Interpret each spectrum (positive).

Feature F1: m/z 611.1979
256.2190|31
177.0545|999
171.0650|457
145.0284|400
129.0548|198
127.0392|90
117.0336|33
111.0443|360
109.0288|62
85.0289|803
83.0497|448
Tentative composition C28H35O15+. (p = 0.62). tR 4.7 min.
Assigned peaks: 83.0497: C5H7O+; 85.0289: C4H5O2+; 109.0288: C6H5O2+; 111.0443: C6H7O2+; 127.0392: C6H7O3+; 129.0548: C6H9O3+; 145.0284: C9H5O2+; 171.0650: C8H11O4+; 177.0545: C10H9O3+
Possible structures for C28H34O15 [M+H]+ (probability): Neohesperidin, COc1ccc(C2CC(=O)c3c(O)cc(OC4OC(CO)C(O)C(O)C4OC4OC(C)C(O)C(O)C4O)cc3O2)cc1O: 0.15; not listed: 0.85

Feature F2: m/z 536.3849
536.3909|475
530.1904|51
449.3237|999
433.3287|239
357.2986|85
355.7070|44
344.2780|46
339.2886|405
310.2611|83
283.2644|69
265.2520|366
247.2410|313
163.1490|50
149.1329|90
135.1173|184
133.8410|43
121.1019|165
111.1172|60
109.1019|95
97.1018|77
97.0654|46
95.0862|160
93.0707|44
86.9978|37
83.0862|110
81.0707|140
Low-mass fragments fit 149.1329 C11H17+, 135.1173 C10H15+, 111.1172 C8H15+, 97.1018 C7H13+, 95.0862 C7H11+. No formula scored well. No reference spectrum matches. tR 6.8 min.

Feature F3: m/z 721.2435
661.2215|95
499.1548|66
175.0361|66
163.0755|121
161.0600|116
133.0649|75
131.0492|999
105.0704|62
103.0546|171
Low-mass fragments fit 105.0704 C8H9+, 103.0546 C8H7+. Candidate ion formulas, none certain: C45H37O9+ 0.23. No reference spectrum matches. tR 4.8 min.

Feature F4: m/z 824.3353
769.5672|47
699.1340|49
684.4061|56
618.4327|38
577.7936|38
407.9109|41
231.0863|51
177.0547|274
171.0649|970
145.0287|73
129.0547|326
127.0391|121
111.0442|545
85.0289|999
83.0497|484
Low-mass fragments fit 129.0547 C6H9O3+, 127.0391 C6H7O3+, 111.0442 C6H7O2+, 85.0289 C4H5O2+, 83.0497 C5H7O+. No formula scored well. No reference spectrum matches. tR 4.7 min.

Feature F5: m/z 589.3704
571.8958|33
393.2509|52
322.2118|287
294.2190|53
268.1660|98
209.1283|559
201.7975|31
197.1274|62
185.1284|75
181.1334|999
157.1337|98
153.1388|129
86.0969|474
Tentative composition C30H49N6O6+. (p = 0.51). tR 4.5 min.
Assigned peaks: 86.0969: C5H12N+; 153.1388: C9H17N2+; 157.1337: C8H17N2O+; 181.1334: C10H17N2O+; 185.1284: C9H17N2O2+; 209.1283: C11H17N2O2+; 268.1660: C13H22N3O3+; 322.2118: C15H26N6O2+•; 393.2509: C20H33N4O4+ (loss of C10H16N2O2)

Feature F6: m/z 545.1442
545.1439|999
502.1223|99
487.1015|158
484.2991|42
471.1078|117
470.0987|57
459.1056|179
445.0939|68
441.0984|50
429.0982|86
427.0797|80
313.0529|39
Likely formula C30H24O10 ([M+H]+, ion C30H25O10+). tR 6.4 min.

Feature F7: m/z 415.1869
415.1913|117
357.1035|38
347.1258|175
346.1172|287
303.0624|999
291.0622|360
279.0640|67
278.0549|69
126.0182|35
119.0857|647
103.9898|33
Mass differences fit C5H8 to 347.1258. Low-mass fragments fit 119.0857 C9H11+. Candidate ion formulas, none certain: C25H28NaO4+ 0.20. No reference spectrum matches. tR 6.0 min.

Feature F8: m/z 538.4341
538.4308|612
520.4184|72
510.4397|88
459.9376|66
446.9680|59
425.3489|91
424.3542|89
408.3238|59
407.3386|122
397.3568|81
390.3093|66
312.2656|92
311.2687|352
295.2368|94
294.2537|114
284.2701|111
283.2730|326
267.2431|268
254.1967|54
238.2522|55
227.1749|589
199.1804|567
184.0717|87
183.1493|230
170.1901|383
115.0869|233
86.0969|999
Low-mass fragments fit 170.1901 C11H24N+, 115.0869 C5H11N2O+, 86.0969 C5H12N+. No formula scored well. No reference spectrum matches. tR 4.6 min.

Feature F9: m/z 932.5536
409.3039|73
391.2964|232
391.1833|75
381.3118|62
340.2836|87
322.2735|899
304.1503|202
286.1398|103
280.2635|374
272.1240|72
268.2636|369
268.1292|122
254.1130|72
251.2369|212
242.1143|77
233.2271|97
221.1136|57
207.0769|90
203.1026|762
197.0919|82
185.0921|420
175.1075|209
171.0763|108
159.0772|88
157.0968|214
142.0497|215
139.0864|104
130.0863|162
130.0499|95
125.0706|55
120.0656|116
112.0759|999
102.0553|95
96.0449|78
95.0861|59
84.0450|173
Low-mass fragments fit 171.0763 C7H11N2O3+, 142.0497 C6H8NO3+, 139.0864 C7H11N2O+, 130.0863 C6H12NO2+, 130.0499 C5H8NO3+, 125.0706 C6H9N2O+, 120.0656 C4H10NO3+, 112.0759 C6H10NO+, 102.0553 C4H8NO2+, 96.0449 C5H6NO+, 95.0861 C7H11+, 84.0450 C4H6NO+. Possible markers: 84.0450 (glutamate or glutamine fragment). No formula scored well. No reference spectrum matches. tR 5.3 min.

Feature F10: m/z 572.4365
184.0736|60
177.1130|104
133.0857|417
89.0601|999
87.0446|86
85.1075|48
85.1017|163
[M+NH4]+ of C28H58O10; a weak lead is CCCCCCCCCCOCCOCCOCCOCCOCCOCCOCCOCCOCCO or something close to it. Class: Organooxygen compounds. (p = 0.52). tR 6.1 min.
Assigned peaks: 85.1017: C6H13+; 87.0446: C4H7O2+; 89.0601: C4H9O2+; 133.0857: C6H13O3+; 177.1130: C8H17O4+
Possible structures for C28H58O10 [M+NH4]+ (probability): CCCCCCCCCCOCCOCCOCCOCCOCCOCCOCCOCCOCCO: 0.32; CC(C)CCCCCCCOCCOCCOCCOCCOCCOCCOCCOCCOCCO: 0.04; not listed: 0.64

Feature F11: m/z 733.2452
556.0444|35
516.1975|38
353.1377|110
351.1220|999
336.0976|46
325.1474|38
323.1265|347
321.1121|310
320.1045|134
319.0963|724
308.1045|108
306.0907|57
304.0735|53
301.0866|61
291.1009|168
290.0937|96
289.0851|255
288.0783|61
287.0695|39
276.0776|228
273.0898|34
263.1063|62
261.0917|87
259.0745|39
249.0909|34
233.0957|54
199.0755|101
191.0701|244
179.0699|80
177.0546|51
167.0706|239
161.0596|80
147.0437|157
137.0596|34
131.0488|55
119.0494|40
Low-mass fragments fit 167.0706 C9H11O3+, 131.0488 C9H7O+. No formula scored well. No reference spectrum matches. tR 5.2 min.

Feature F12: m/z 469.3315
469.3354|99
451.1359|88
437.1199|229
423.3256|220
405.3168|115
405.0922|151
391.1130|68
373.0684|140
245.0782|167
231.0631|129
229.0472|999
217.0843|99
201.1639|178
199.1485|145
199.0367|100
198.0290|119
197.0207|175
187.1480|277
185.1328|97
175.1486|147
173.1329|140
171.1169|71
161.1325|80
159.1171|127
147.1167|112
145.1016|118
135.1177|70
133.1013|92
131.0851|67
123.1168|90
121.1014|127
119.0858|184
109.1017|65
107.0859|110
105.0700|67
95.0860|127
Tentative composition C30H45O4+. (p = 0.66). tR 5.3 min.
Assigned peaks: 95.0860: C7H11+; 105.0700: C8H9+; 107.0859: C8H11+; 109.1017: C8H13+; 119.0858: C9H11+; 121.1014: C9H13+; 123.1168: C9H15+; 131.0851: C10H11+; 133.1013: C10H13+; 135.1177: C10H15+; 145.1016: C11H13+; 147.1167: C11H15+; 159.1171: C12H15+; 161.1325: C12H17+; 171.1169: C13H15+; 173.1329: C13H17+; 175.1486: C13H19+; 185.1328: C14H17+; 187.1480: C14H19+; 199.1485: C15H19+; 201.1639: C15H21+; 405.3168: C29H41O+ (loss of CH2O2 + H2O); 423.3256: C29H43O2+ (loss of CH2O2); 469.3354: C30H45O4+ precursor

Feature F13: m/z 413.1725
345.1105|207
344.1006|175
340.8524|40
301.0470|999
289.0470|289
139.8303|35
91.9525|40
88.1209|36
Mass differences fit C5H8 to 345.1105. Candidate ion formulas, none certain: C20H30O7P+ 0.40. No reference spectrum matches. tR 6.5 min.

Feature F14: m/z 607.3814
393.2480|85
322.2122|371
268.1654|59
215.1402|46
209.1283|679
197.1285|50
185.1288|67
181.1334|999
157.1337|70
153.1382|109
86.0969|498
Tentative composition C30H51N6O7+. (p = 0.68). tR 4.5 min.
Assigned peaks: 86.0969: C5H12N+; 153.1382: C9H17N2+; 157.1337: C8H17N2O+; 181.1334: C10H17N2O+; 185.1288: C9H17N2O2+; 197.1285: C10H17N2O2+; 209.1283: C11H17N2O2+; 215.1402: C10H19N2O3+; 268.1654: C13H22N3O3+; 322.2122: C17H28N3O3+
Possible structures for C30H50N6O7 [M+H]+ (probability): fusahexin, CC(C)CC1NC(=O)C(C)NC(=O)C(CC(C)C)NC(=O)C(CC(C)C)NC(=O)C2CCC3OC(C)C(NC1=O)C(=O)N32: 0.10; CCC(C)C1NC(=O)C2CC=CN2C(=O)C(C(C)O)NC(=O)C(CC(C)C)NC(=O)C(C)NC(=O)C(CC(C)C)NC1=O (in silico): 0.07; not listed: 0.83

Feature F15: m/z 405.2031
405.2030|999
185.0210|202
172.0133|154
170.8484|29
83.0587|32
Likely formula C24H30O4 ([M+Na]+, ion C24H30NaO4+). (p = 0.75). tR 5.9 min.
Assigned peaks: 172.0133: C8H5NaO3+•; 185.0210: C9H6NaO3+; 405.2030: C24H30NaO4+ precursor
Possible structures for C24H30O4 [M+Na]+ (probability): Farnesiferol C, CC(=CCOc1ccc2ccc(=O)oc2c1)CCC1C2(C)CCC(O2)C1(C)C: 0.06; CC(=CCOc1ccc2ccc(=O)oc2c1)CCC=C(C)CCC1OC1(C)C: 0.04; CC(=CCOc1ccc2ccc(=O)oc2c1)CCC1C(C)=CCC(O)C1(C)C: 0.04; 5'S-hydroxyumbelliprenin, CC(C)=CCCC(C)=CC(O)CC(C)=CCOc1ccc2ccc(=O)oc2c1: 0.03; not listed: 0.83

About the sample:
Source: Stachytarpheta cayennensis
MS platform: Q Exactive
Material: plant
Latitude and longitude as deposited: 21.62 N, 158.02 W
Extract: methanol-water (4:1)
Method: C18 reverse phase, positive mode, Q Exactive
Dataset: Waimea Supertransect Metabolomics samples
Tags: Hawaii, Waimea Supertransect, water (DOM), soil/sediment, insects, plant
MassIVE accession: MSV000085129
